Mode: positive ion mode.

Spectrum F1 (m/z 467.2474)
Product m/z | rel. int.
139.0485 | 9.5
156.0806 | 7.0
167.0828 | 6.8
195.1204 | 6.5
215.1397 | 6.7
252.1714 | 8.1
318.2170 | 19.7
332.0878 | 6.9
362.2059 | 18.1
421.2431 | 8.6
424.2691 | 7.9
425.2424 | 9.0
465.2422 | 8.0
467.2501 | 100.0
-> Losses from the precursor: CH2O2 to 421.2431. Small ions: 156.0806 C11H10N+. Formula: undetermined. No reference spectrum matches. Elutes at 150 s.

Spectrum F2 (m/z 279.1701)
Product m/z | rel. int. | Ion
91.0567 | 9.6 | 
103.0546 | 12.8 | C8H7+
105.0730 | 7.2 | 
120.0813 | 100.0 | C8H10N+
129.0683 | 9.5 | 
133.0517 | 5.6 | 
135.0788 | 5.4 | 
136.0751 | 17.2 | C8H10NO+
145.0788 | 6.9 | 
146.0798 | 6.3 | 
148.1137 | 5.8 | 
149.0221 | 7.6 | 
186.0888 | 13.8 | 
200.1061 | 6.7 | C13H14NO+ (C2H9NO2 lost)
-> [M+H]+ of C15H22N2O3; a weak lead is Phenylalanylisoleucine, CCC(C)C(NC(=O)C(N)Cc1ccccc1)C(=O)O or something close to it. (p = 0.59). Elutes at 159 s.

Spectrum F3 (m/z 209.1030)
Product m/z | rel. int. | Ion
94.0391 | 4.3 | C4H4N3+
94.0672 | 6.1 | 
110.0369 | 9.5 | 
119.0349 | 11.5 | C5H3N4+ (C4H10O2 lost)
120.0799 | 4.4 | C8H10N+ (CH3N3O2 lost)
132.0794 | 7.2 | 
133.0866 | 6.7 | 
137.0463 | 100.0 | C5H5N4O+ (C4H8O lost)
138.0487 | 6.0 | 
148.1121 | 6.3 | 
149.1074 | 14.6 | 
150.1168 | 5.0 | 
191.1196 | 4.1 | 
-> C9H13N4O2+; most likely C9H12N4O2 as [M+H]+. No structure assigned. Likely class: Imidazopyrimidines. A better scan would help confirm this. (p = 0.87). Elutes at 33 s.

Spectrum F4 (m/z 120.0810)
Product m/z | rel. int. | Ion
77.0404 | 10.7 | 
91.0557 | 39.2 | 
92.0596 | 4.4 | 
102.0466 | 15.0 | C8H6+•
103.0545 | 100.0 | C8H7+ (NH3 lost)
104.0578 | 17.7 | 
118.0656 | 18.1 | 
120.0804 | 13.8 | C8H10N+ precursor
-> Ion formula C8H10N+; adduct and structure open. A better scan would help confirm this. (p = 0.98). Elutes at 28 s.

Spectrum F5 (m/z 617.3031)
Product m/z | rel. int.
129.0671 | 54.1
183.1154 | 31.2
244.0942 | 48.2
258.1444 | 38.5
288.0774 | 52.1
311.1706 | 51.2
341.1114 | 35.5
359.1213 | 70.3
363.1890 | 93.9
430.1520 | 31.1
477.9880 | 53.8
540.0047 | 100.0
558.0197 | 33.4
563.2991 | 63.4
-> Formula: undetermined. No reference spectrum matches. Elutes at 170 s.

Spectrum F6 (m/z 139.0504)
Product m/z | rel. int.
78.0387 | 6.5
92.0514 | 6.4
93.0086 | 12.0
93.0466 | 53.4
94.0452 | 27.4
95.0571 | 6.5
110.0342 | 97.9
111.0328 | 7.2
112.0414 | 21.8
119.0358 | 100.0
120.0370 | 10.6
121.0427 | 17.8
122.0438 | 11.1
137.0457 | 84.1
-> Ion formula C6H7N2O2+; adduct and structure open. A better scan would help confirm this. Some main peaks are unassigned, so the spectrum may be mixed. Elutes at 21 s.

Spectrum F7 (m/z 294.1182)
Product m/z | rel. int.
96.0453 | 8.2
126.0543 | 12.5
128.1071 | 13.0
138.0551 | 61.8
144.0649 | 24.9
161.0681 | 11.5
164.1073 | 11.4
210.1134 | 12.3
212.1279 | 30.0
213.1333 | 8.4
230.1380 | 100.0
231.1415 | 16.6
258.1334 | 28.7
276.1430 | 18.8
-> Ion formula C11H20NO8+; adduct and structure open. Elutes at 22 s.

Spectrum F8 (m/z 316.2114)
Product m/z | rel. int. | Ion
84.0823 | 10.3 | 
102.0898 | 17.8 | 
105.0337 | 14.3 | C7H5O+
115.0414 | 27.0 | C8H5N+•
123.0447 | 12.4 | C7H7O2+
149.0615 | 21.8 | 
159.0646 | 28.6 | C7H11O4+
170.0563 | 15.0 | 
176.0919 | 14.6 | C7H14NO4+
178.0873 | 9.1 | 
188.0694 | 15.5 | 
216.1225 | 100.0 | C10H18NO4+
217.1256 | 22.5 | 
316.2103 | 18.8 | C16H30NO5+ precursor
-> C16H30NO5+; most likely C16H29NO5 as [M+H]+. No structure assigned. (p = 0.74). Elutes at 79 s.
Possible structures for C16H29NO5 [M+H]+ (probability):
- COC(=O)CCC(=O)OCCN1C(C)(C)CC(O)CC1(C)C, p=0.25
- C=C(CC(=O)OC)OOCCN1C(C)(C)CC(O)CC1(C)C, p=0.08
- something else, p=0.67

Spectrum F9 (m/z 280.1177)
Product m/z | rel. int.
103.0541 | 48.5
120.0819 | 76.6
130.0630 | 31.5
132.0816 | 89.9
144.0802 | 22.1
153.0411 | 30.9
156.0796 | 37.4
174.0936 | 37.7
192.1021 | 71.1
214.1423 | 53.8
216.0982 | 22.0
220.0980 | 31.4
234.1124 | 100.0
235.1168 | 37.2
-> Ion formula C14H18NO5+; adduct and structure open. A better scan would help confirm this. Elutes at 30 s.

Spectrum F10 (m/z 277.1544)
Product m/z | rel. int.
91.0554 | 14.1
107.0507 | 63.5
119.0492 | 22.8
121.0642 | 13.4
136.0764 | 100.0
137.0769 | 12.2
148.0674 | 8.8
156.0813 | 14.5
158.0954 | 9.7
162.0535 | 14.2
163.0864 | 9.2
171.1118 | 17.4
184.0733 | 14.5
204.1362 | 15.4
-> Ion formula probably C15H21N2O3+. A better scan would help confirm this. Elutes at 156 s.

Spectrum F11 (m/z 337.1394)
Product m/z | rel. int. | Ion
118.0648 | 26.1 | C8H8N+
130.0653 | 27.3 | C9H8N+
132.0805 | 14.3 | C9H10N+
142.0503 | 29.4 | C6H8NO3+
144.0802 | 44.3 | C10H10N+
146.0603 | 86.2 | C9H8NO+
156.0801 | 13.9 | C11H10N+
168.0819 | 23.0 | 
170.0572 | 15.2 | C8H10O4+•
183.0911 | 19.5 | C12H11N2+
188.0696 | 100.0 | 
189.0741 | 11.5 | 
229.0970 | 23.4 | C13H13N2O2+
302.1018 | 19.8 | C16H16NO5+ (H2O + NH3 lost)
-> C16H21N2O6+; most likely C16H20N2O6 as [M+H]+. No structure assigned. (p = 0.98). Elutes at 52 s.
Possible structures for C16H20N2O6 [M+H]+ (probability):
- NC(Cc1cn(C2OCC(O)C(O)C2O)c2ccccc12)C(=O)O, p=0.11
- NC(Cc1cn(C2OC(CO)C(O)C2O)c2ccccc12)C(=O)O (in silico), p=0.09
- O=C(O)C1Cc2c([nH]c3ccccc23)C(C(O)C(O)C(O)CO)N1, p=0.08
- NC(Cc1c(C2OCC(O)C(O)C2O)[nH]c2ccccc12)C(=O)O, p=0.07
- something else, p=0.65

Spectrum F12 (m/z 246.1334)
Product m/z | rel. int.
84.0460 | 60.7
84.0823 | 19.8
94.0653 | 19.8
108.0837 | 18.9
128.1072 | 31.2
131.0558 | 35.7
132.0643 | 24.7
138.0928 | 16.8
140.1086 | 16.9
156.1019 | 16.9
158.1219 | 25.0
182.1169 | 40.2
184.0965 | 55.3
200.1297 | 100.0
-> Ion formula probably C11H20NO5+. Elutes at 25 s.

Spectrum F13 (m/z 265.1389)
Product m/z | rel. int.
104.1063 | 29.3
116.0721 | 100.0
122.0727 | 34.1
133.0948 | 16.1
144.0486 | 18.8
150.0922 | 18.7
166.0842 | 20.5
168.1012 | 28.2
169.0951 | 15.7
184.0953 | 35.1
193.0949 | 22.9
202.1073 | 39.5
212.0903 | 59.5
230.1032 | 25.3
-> Ion formula probably C10H21N2O6+. A better scan would help confirm this. Elutes at 14 s.

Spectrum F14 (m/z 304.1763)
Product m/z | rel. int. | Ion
98.0613 | 14.6 | 
105.0729 | 10.5 | 
120.0808 | 10.5 | C8H10N+
172.1136 | 13.4 | 
175.0909 | 10.6 | 
200.1073 | 32.4 | C13H14NO+
201.1109 | 6.8 | 
213.0667 | 5.4 | 
217.1341 | 68.4 | C13H17N2O+ (C2H5N3O lost)
218.1333 | 8.5 | 
245.1286 | 100.0 | C14H17N2O2+ (CH5N3 lost)
246.1320 | 9.2 | 
287.1509 | 5.6 | C15H19N4O2+ (NH3 lost)
304.1765 | 15.0 | C15H22N5O2+ precursor
-> Likely N=C(N)NCCCC1NC(=O)C(Cc2ccccc2)NC1=O or a close isomer (C15H21N5O2, [M+H]+). Likely class: Carboxylic acids and derivatives. A better scan would help confirm this. (p = 0.71). Elutes at 71 s.
Possible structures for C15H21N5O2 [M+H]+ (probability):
- N=C(N)NCCCC1NC(=O)C(Cc2ccccc2)NC1=O, p=0.71
- something else, p=0.29

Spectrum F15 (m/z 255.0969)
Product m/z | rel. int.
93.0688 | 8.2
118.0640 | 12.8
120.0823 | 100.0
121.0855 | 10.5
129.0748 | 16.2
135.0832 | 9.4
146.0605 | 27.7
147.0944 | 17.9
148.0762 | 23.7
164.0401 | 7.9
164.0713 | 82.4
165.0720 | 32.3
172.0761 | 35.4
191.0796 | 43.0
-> Ion formula probably C11H15N2O5+. Another ion of the same compound would help confirm this. Elutes at 57 s.

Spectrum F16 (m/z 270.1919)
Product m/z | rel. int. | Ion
98.0609 | 14.4 | C5H8NO+
125.0491 | 13.0 | 
134.0977 | 23.2 | 
141.1002 | 15.4 | 
166.1233 | 23.4 | C10H16NO+
183.1461 | 68.0 | 
184.1501 | 11.4 | 
192.0652 | 13.3 | 
205.0968 | 16.2 | 
206.1167 | 15.1 | C10H14N4O+•
211.1441 | 100.0 | C11H19N2O2+ (CH5N3 lost)
212.1477 | 21.5 | 
224.1267 | 37.4 | C10H16N4O2+•
270.1929 | 15.2 | C12H24N5O2+ precursor
-> Ion formula probably C12H24N5O2+. (p = 0.59). Elutes at 45 s.
Possible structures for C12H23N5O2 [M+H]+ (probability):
- cyclo(L-Leu-Arg), CC(C)CC1NC(=O)C(CCCNC(=N)N)NC1=O, p=0.40
- something else, p=0.60

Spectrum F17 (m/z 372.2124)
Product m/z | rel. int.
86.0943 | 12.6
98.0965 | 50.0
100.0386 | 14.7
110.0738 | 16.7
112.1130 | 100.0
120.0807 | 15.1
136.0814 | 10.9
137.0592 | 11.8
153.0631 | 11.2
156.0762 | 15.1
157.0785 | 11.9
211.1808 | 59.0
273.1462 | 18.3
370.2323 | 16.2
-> Small ions: 156.0762 C6H10N3O2+, 120.0807 C8H10N+, 100.0386 C4H6NO2+, 98.0965 C6H12N+. Possible markers: 120.0807 (phenylalanine immonium). Formula: undetermined. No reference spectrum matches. Elutes at 171 s.

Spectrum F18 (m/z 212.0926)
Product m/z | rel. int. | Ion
80.0490 | 4.6 | C5H6N+
96.0842 | 8.4 | 
106.0622 | 6.7 | 
124.0762 | 16.0 | C7H10NO+ (C3H4O3 lost)
138.0860 | 4.4 | 
148.0744 | 9.5 | 
166.0862 | 100.0 | C9H12NO2+ (CH2O2 lost)
166.1223 | 7.6 | 
167.0897 | 16.3 | 
-> C10H14NO4+; most likely C10H13NO4 as [M+H]+. No structure assigned. A better scan would help confirm this. (p = 0.75). Elutes at 62 s.

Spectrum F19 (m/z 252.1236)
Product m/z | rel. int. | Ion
91.0538 | 33.2 | C7H7+
118.0620 | 10.6 | 
119.0497 | 45.3 | C8H7O+
123.0443 | 46.7 | C7H7O2+
124.0464 | 10.5 | 
136.0764 | 100.0 | C8H10NO+
137.0727 | 12.3 | 
147.0448 | 21.6 | C9H7O2+
147.0935 | 31.0 | 
161.1069 | 30.8 | 
165.0552 | 28.1 | C9H9O3+ (C4H9NO lost)
193.1330 | 9.4 | 
207.1136 | 15.7 | 
235.1062 | 70.4 | 
-> C13H18NO4+; most likely C13H17NO4 as [M+H]+. No structure assigned. Likely class: Carboxylic acids and derivatives. (p = 0.80). Elutes at 164 s.
Possible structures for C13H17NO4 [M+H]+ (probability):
- Tyr-C4:0, CCCC(=O)NC(Cc1ccc(O)cc1)C(=O)O, p=0.39
- CC(C)C(=O)NC(Cc1ccc(O)cc1)C(=O)O, p=0.10
- CCOC(=O)C(Cc1ccc(O)cc1)NC(C)=O, p=0.09
- methyl 3-(4-hydroxyphenyl)-2-(propanoylamino)propanoate, CCC(=O)NC(Cc1ccc(O)cc1)C(=O)OC, p=0.05
- something else, p=0.37

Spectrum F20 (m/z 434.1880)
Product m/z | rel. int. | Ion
127.0871 | 20.2 | C6H11N2O+
159.0588 | 7.9 | C6H11N2OS+
169.0971 | 49.5 | C8H13N2O2+
183.1107 | 8.5 | C7H13N5O+•
201.0692 | 35.5 | 
235.0527 | 7.4 | C11H11N2O2S+
240.1706 | 11.6 | C12H22N3O2+
257.1977 | 11.8 | C12H25N4O2+
272.1443 | 8.6 | 
306.1288 | 16.6 | 
323.1541 | 15.1 | C15H23N4O2S+
392.1798 | 15.3 | 
416.1803 | 13.6 | C17H30N5O3S2+ (H2O lost)
434.1885 | 100.0 | C17H32N5O4S2+ precursor
-> C17H32N5O4S2+; most likely C17H31N5O4S2 as [M+H]+. No structure assigned. A better scan would help confirm this. (p = 0.80). Elutes at 26 s.

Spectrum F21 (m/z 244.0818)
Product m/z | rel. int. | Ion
86.0963 | 19.4 | 
110.0629 | 14.5 | 
113.1070 | 24.5 | 
114.0665 | 11.3 | 
124.0751 | 28.5 | C7H10NO+
132.0992 | 12.3 | 
138.0576 | 11.7 | 
141.1016 | 16.2 | 
152.0699 | 100.0 | C8H10NO2+ (C2H4O4 lost)
153.0748 | 10.9 | 
166.0885 | 11.2 | 
180.0657 | 75.9 | C9H10NO3+ (CH2O2 + H2O lost)
181.0697 | 15.2 | 
197.1638 | 10.4 | 
-> Ion formula probably C10H14NO6+. (p = 0.80). Elutes at 40 s.
Possible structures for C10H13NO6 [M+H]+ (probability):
- Cc1ncc(COC(O)C(=O)O)c(CO)c1O, p=0.40
- something else, p=0.60

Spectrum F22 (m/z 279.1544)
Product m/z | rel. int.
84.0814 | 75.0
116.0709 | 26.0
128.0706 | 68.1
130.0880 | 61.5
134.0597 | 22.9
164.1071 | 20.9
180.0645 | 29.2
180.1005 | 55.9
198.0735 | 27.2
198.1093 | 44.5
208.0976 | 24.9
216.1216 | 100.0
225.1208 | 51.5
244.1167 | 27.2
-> Ion formula C11H23N2O6+; adduct and structure open. A better scan would help confirm this. Elutes at 16 s.

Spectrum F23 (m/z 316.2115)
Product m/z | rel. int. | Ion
95.0893 | 7.2 | 
102.0920 | 100.0 | C5H12NO+
105.0361 | 16.0 | 
115.0408 | 14.5 | C8H5N+•
120.0935 | 7.6 | 
123.1171 | 59.4 | C9H15+
144.0671 | 9.3 | 
149.0602 | 10.0 | C9H9O2+
158.0765 | 6.9 | 
189.8880 | 7.9 | 
230.9640 | 6.9 | 
275.1102 | 7.1 | 
313.1045 | 7.9 | 
316.2084 | 22.4 | C16H30NO5+ precursor
-> Ion formula probably C16H30NO5+. (p = 0.56). Elutes at 127 s.
Possible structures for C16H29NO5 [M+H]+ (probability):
- COC(=O)CCC(=O)OCCN1C(C)(C)CC(O)CC1(C)C, p=0.40
- something else, p=0.60

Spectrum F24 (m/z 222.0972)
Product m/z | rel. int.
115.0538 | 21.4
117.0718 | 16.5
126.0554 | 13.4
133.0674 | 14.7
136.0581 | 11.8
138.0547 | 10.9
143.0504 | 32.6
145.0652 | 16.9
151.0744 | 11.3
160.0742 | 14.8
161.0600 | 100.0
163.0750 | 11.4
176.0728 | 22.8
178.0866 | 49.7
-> Ion formula C8H16NO6+; adduct and structure open. A better scan would help confirm this. Some main peaks are unassigned, so the spectrum may be mixed. Elutes at 20 s.

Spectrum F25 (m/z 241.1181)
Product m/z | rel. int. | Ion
93.0455 | 12.2 | C5H5N2+
95.0620 | 13.4 | 
112.0384 | 7.1 | C5H6NO2+
121.0387 | 84.8 | C6H5N2O+
123.0410 | 6.9 | C2H7N2O4+
136.0758 | 8.5 | C8H10NO+
139.0503 | 100.0 | C6H7N2O2+
140.0879 | 7.0 | 
152.0700 | 7.4 | C8H10NO2+ (C3H7NO2 lost)
162.0550 | 33.7 | C9H8NO2+ (C2H9NO2 lost)
180.0642 | 7.8 | 
181.0996 | 10.7 | 
209.0904 | 13.7 | 
241.1183 | 7.0 | C11H17N2O4+ precursor
-> C11H17N2O4+; most likely C11H16N2O4 as [M+H]+. No structure assigned. (p = 0.78). Elutes at 27 s.

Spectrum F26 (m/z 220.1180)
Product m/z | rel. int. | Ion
95.0513 | 20.7 | 
96.0830 | 35.2 | 
110.0363 | 17.4 | C6H6O2+•
124.0758 | 100.0 | C7H10NO+ (C2H8O4 lost)
130.0653 | 74.0 | C9H8N+ (H10O5 lost)
132.0437 | 69.5 | C8H6NO+ (CH12O4 lost)
136.0142 | 30.9 | 
142.0868 | 22.3 | C7H12NO2+ (C2H6O3 lost)
146.0800 | 48.2 | 
153.0397 | 29.1 | 
154.0233 | 21.2 | 
157.0737 | 42.0 | 
158.0586 | 56.7 | 
202.1420 | 32.2 | 
-> Ion formula probably C9H18NO5+. (p = 0.84). Elutes at 33 s.
Possible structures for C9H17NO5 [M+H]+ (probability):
- pantothenic acid, CC(C)(CO)C(O)C(=O)NCCC(=O)O, p=0.28
- CC(=O)NC1C(C)OC(CO)C(O)C1O, p=0.09
- CC(=O)NC1C(O)OC(CO)C(C)C1O, p=0.05
- something else, p=0.58

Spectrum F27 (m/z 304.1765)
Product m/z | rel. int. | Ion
98.0603 | 10.4 | C5H8NO+
112.0855 | 5.1 | 
120.0805 | 20.4 | C8H10N+
132.0797 | 4.4 | 
133.0825 | 4.8 | 
172.1138 | 5.7 | 
175.0870 | 12.8 | C10H11N2O+
188.0692 | 5.1 | 
200.1074 | 20.0 | C13H14NO+
217.1335 | 53.8 | C13H17N2O+ (C2H5N3O lost)
245.1271 | 100.0 | C12H15N5O+•
246.1321 | 15.7 | 
287.1526 | 5.6 | 
304.1783 | 11.7 | C15H22N5O2+ precursor
-> Likely N=C(N)NCCCC1NC(=O)C(Cc2ccccc2)NC1=O or a close isomer (C15H21N5O2, [M+H]+). Likely class: Carboxylic acids and derivatives. (p = 0.77). Elutes at 51 s.
Possible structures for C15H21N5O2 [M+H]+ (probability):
- N=C(N)NCCCC1NC(=O)C(Cc2ccccc2)NC1=O, p=0.77
- something else, p=0.23

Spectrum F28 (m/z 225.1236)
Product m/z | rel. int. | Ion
95.0498 | 8.5 | C6H7O+
95.0703 | 5.7 | 
115.0513 | 5.9 | 
118.0663 | 5.9 | 
119.0736 | 6.9 | 
120.0923 | 5.0 | 
123.0444 | 6.0 | C7H7O2+
127.0509 | 8.5 | C5H7N2O2+ (C6H10O lost)
134.0959 | 100.0 | C9H12N+ (C2H5NO3 lost)
135.0996 | 11.6 | 
136.0787 | 14.0 | 
161.1058 | 24.9 | 
166.0634 | 5.5 | 
195.0512 | 5.0 | 
-> Ion formula probably C11H17N2O3+. (p = 0.84). Elutes at 65 s.

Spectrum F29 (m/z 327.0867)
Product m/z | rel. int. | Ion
93.0466 | 11.9 | 
117.0711 | 22.6 | 
121.0406 | 18.4 | C6H5N2O+
134.0469 | 18.3 | C5H4N5+
137.0475 | 9.0 | 
139.0506 | 52.2 | C6H7N2O2+
145.0658 | 25.8 | 
165.0298 | 10.7 | C7H5N2O3+
182.0492 | 100.0 | C6H8N5S+
183.0492 | 10.3 | 
183.1460 | 12.1 | 
208.0281 | 96.0 | C7H6N5OS+
209.0322 | 15.9 | 
282.1206 | 10.2 | 
-> [M+H]+ of C11H14N6O4S; a weak lead is CSc1nc(NC(=O)NC(C(=O)O)C(C)O)c2[nH]cnc2n1 or something close to it. (p = 0.50). Elutes at 164 s.
Possible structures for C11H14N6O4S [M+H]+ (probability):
- CSc1nc(NC(=O)NC(C(=O)O)C(C)O)c2[nH]cnc2n1, p=0.40
- something else, p=0.60

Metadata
Source: Mus musculus
Instrument: impact
Study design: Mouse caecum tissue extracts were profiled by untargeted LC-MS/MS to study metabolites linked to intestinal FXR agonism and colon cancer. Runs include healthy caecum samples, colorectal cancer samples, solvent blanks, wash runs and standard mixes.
Extract: methanol-water (1:1)
Health: healthy
Material: caecum tissue
Method: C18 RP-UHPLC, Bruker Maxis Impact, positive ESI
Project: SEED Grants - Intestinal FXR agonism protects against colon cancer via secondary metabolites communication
